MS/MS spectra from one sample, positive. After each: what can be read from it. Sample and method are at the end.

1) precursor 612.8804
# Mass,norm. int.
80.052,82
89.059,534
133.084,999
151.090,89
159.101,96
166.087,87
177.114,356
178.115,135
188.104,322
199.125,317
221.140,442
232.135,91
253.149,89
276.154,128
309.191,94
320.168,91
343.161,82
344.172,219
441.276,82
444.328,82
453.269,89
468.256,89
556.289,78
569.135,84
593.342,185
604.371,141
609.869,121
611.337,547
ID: Small ions: 166.087 C9H12NO2+, 159.101 C8H15O3+, 89.059 C4H9O2+. Commonly read as 89.059 (polyethylene glycol unit), though other structures fit. Formula: undetermined. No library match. tR 216 s.

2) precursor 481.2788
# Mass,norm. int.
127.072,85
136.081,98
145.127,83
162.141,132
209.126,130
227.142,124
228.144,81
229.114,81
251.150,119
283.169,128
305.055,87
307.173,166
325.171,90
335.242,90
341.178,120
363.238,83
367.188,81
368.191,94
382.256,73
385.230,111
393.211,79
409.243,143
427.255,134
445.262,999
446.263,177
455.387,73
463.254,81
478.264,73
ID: Formula: undetermined. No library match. tR 215 s.

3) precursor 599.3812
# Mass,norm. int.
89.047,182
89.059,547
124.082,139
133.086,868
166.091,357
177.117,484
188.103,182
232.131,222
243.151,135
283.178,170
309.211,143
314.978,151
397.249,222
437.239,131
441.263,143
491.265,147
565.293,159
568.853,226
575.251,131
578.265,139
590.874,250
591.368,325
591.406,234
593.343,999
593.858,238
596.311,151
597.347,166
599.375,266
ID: Small ions: 133.086 C6H13O3+, 89.059 C4H9O2+. Commonly read as 133.086 (polyethylene glycol unit), 89.059 (polyethylene glycol unit), though other structures fit. Formula: undetermined. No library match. tR 215 s.

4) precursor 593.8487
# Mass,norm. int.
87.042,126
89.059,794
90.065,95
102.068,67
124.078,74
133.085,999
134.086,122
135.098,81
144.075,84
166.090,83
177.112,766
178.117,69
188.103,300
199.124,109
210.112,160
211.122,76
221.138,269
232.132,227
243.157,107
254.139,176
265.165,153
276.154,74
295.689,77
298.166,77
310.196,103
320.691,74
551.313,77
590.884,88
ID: Small ions: 144.075 C5H10N3O2+, 89.059 C4H9O2+. Commonly read as 89.059 (polyethylene glycol unit), though other structures fit. Formula: undetermined. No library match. tR 214 s.

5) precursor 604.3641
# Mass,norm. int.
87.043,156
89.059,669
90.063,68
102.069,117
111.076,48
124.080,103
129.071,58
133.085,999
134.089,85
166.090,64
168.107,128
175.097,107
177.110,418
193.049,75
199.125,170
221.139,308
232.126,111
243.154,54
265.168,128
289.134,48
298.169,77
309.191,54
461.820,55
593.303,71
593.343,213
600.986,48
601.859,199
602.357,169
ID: Small ions: 89.059 C4H9O2+, 87.043 C4H7O2+. Commonly read as 89.059 (polyethylene glycol unit), though other structures fit. Formula: undetermined. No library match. tR 215 s.

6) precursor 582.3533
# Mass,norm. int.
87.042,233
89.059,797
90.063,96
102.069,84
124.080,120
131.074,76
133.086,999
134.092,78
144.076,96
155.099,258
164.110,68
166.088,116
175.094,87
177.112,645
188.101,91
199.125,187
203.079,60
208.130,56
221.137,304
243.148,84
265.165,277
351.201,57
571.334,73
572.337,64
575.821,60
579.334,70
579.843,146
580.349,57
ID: Small ions: 144.076 C5H10N3O2+, 133.086 C6H13O3+, 89.059 C4H9O2+. Commonly read as 133.086 (polyethylene glycol unit), 89.059 (polyethylene glycol unit), though other structures fit. Formula: undetermined. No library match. tR 214 s.

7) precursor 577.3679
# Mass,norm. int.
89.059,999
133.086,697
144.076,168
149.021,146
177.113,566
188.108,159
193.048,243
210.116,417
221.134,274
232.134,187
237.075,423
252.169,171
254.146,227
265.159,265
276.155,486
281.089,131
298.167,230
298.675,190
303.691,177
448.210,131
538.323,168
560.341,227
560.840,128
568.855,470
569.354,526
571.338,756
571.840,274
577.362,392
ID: Neutral losses: NH3 to 560.341. Small ions: 144.076 C5H10N3O2+, 133.086 C6H13O3+, 89.059 C4H9O2+. Commonly read as 133.086 (polyethylene glycol unit), 89.059 (polyethylene glycol unit), though other structures fit. Formula: undetermined. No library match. tR 212 s.

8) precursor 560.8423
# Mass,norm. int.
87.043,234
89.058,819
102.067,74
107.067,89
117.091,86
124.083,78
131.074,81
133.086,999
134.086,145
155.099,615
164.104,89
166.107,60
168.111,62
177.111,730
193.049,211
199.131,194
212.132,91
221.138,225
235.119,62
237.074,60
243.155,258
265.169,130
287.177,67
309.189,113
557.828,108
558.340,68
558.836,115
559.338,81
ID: Small ions: 133.086 C6H13O3+, 117.091 C6H13O2+, 87.043 C4H7O2+. Commonly read as 133.086 (polyethylene glycol unit), though other structures fit. Formula: undetermined. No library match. tR 212 s.

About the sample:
Species: Homo sapiens
Mass spectrometer: maXis
Study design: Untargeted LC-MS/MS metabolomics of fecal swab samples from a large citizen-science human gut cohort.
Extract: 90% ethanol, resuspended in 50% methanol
Clinical group: healthy
Material: feces
Data set: AmericanGut3K dataset
Tags: Fecal
